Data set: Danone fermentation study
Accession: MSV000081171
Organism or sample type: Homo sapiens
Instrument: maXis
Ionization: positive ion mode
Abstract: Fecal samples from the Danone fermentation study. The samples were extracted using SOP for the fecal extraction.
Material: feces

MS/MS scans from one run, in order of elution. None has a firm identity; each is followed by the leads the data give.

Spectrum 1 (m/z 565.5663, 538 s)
281.2946:10[C18H37N2+] 282.2797:65[C18H36NO+] 283.2816:13 299.3071:15 309.3266:13[C20H41N2+] 310.3108:61[C20H40NO+] 311.3140:14 327.3376:11[C20H43N2O+] 328.3391:2 565.5673:100[precursor]
Annotation?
[M+H]+ of C36H72N2O2; probably N-[2-(hexadecanoylamino)ethyl]octadecanamide, CCCCCCCCCCCCCCCCCC(=O)NCCNC(=O)CCCCCCCCCCCCCCC or a near isomer. Class: Fatty Acyls.
Chance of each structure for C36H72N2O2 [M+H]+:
- N-[2-(hexadecanoylamino)ethyl]octadecanamide, CCCCCCCCCCCCCCCCCC(=O)NCCNC(=O)CCCCCCCCCCCCCCC 73%
- something else 27%

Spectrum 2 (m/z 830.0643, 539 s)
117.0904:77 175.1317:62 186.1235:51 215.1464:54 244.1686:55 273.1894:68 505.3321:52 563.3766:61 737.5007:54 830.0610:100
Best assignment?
No confident formula. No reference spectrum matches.

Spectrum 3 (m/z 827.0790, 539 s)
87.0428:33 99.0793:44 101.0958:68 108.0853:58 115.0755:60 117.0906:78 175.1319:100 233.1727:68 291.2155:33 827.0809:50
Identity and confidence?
Low-mass fragments fit 115.0755 C6H11O2+. No confident formula. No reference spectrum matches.

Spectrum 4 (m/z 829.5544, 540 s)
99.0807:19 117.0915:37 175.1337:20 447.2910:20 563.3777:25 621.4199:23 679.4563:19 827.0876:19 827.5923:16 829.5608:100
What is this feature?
Low-mass fragments fit 117.0915 C6H13O2+, 99.0807 C6H11O+. No confident formula. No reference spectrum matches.

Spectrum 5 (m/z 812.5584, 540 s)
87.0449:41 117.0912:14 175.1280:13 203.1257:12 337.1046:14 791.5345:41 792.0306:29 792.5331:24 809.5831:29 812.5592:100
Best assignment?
Low-mass fragments fit 117.0912 C6H13O2+, 87.0449 C4H7O2+. No confident formula. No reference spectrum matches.

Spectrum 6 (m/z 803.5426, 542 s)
81.0312:18[C3H6NaO+] 87.0440:100[C4H7O2+] 117.0900:32[C6H13O2+] 203.1270:35[C10H19O4+] 215.1464:19 229.1433:32[C12H21O4+] 258.1633:29 287.1859:18[C15H27O5+] 745.5176:21 801.5445:16
What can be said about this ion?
Ion formula probably C48H76NaO8+. This scan alone may not settle the call.

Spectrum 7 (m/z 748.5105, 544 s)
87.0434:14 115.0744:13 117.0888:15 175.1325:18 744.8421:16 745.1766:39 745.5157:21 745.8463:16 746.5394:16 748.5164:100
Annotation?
Low-mass fragments fit 87.0434 C4H7O2+. No confident formula. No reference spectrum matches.

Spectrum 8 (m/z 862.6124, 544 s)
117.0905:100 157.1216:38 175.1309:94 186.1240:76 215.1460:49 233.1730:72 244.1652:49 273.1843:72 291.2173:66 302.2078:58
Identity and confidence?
No confident formula. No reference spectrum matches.

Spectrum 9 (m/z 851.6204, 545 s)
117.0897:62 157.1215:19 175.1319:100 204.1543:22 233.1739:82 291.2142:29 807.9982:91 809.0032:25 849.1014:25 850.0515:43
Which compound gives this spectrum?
No confident formula. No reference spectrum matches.

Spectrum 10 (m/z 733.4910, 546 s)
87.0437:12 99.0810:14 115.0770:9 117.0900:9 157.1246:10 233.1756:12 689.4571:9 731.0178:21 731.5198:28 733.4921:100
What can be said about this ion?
Low-mass fragments fit 99.0810 C6H11O+, 87.0437 C4H7O2+. No confident formula. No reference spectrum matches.

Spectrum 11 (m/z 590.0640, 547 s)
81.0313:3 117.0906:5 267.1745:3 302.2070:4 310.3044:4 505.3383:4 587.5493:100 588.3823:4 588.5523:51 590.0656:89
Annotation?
Reads as inorganic or metal-containing ion.

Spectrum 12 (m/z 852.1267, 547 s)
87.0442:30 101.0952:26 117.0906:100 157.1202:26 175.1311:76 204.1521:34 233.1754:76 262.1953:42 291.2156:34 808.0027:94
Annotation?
Low-mass fragments fit 87.0442 C4H7O2+. No confident formula. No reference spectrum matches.

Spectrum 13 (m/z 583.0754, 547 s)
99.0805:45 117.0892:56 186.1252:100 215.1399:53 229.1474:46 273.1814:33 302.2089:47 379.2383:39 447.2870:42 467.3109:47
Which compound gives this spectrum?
Low-mass fragments fit 99.0805 C6H11O+. No confident formula. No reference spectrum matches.

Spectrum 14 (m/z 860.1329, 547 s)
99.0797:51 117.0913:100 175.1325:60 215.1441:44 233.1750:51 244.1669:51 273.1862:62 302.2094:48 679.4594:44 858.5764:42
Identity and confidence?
Low-mass fragments fit 117.0913 C6H13O2+. No confident formula. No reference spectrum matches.

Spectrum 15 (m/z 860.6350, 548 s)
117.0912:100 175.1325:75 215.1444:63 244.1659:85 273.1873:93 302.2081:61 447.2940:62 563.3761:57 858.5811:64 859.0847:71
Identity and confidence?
Low-mass fragments fit 117.0912 C6H13O2+. No confident formula. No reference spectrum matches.

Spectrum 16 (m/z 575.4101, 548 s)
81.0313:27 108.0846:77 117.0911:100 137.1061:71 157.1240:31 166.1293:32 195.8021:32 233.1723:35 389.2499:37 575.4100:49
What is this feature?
Low-mass fragments fit 117.0911 C6H13O2+. No confident formula. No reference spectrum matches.

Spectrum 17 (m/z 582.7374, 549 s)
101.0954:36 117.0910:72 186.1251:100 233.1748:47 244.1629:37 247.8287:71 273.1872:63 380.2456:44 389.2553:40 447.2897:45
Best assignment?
Low-mass fragments fit 117.0910 C6H13O2+. No confident formula. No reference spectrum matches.

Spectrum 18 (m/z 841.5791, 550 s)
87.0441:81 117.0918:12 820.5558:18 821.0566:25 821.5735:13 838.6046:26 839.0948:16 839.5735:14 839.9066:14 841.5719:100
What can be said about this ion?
Losses from the precursor: HF to 821.5735. Low-mass fragments fit 87.0441 C4H7O2+. No confident formula. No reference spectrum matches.

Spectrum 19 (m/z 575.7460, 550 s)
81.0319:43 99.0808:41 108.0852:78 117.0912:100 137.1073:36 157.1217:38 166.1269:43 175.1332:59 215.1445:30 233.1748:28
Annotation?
Low-mass fragments fit 137.1073 C8H13N2+, 117.0912 C6H13O2+, 99.0808 C6H11O+. No confident formula. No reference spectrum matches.

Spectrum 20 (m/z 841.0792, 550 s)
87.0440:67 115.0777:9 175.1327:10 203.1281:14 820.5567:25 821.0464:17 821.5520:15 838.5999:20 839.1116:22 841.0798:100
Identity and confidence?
Low-mass fragments fit 87.0440 C4H7O2+. No confident formula. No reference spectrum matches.

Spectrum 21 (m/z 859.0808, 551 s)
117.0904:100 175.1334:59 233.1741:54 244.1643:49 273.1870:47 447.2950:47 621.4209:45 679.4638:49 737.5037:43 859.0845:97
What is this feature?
No confident formula. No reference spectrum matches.

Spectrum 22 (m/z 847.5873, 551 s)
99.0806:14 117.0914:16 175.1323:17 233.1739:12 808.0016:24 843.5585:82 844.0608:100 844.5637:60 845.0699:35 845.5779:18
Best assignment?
Low-mass fragments fit 117.0914 C6H13O2+, 99.0806 C6H11O+. No confident formula. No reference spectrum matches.

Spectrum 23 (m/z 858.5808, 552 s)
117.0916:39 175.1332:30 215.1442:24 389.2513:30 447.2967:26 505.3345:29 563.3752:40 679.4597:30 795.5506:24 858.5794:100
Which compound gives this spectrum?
Low-mass fragments fit 117.0916 C6H13O2+. No confident formula. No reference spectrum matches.

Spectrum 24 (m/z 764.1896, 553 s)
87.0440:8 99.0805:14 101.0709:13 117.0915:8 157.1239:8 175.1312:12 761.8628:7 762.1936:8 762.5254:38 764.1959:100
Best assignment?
Low-mass fragments fit 117.0915 C6H13O2+, 101.0709 C4H9N2O+, 99.0805 C6H11O+, 87.0440 C4H7O2+. No confident formula. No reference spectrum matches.

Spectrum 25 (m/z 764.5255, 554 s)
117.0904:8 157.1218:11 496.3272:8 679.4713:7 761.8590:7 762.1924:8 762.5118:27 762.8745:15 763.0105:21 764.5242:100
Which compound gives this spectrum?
Ion formula probably C43H75NO8P+. This scan alone may not settle the call.

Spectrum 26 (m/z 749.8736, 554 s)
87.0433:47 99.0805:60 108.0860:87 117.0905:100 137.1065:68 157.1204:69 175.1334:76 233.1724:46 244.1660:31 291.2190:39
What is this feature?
Low-mass fragments fit 137.1065 C8H13N2+, 99.0805 C6H11O+, 87.0433 C4H7O2+. No confident formula. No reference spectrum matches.

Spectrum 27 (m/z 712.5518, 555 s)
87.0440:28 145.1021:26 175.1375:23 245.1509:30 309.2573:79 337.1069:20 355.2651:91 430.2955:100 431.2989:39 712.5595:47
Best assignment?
C44H74NO6+; most likely C44H73NO6 as [M+H]+. No structure assigned.

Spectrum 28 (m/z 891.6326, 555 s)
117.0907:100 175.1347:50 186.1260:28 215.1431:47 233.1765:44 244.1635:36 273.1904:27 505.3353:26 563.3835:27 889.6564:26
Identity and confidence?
No confident formula. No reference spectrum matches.

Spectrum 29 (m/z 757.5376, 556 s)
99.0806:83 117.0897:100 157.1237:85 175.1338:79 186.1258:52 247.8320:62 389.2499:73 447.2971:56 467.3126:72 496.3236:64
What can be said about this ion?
Low-mass fragments fit 99.0806 C6H11O+. No confident formula. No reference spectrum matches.

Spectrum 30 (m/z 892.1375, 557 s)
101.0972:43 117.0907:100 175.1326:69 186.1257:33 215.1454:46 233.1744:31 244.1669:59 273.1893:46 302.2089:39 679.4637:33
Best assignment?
No confident formula. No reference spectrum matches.
